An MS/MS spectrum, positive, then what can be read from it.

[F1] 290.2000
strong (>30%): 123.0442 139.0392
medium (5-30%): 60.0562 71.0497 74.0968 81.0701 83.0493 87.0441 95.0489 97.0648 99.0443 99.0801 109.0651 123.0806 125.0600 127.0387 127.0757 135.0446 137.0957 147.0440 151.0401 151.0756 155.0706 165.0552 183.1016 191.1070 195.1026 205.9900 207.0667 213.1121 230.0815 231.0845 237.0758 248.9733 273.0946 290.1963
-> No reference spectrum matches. No confident formula. Small ions: 87.0441 C4H7O2+, 81.0701 C6H9+, 74.0968 C4H12N+. Retention 0.7 min.

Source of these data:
Organism or sample type: Homo sapiens
MS platform: Q Exactive
Extract: ethanol-water (9:1)
Time: day 3
Method: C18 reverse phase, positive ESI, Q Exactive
Material: arm skin swab
Tags: SEED, untargeted metabolomics, fecal
Accession: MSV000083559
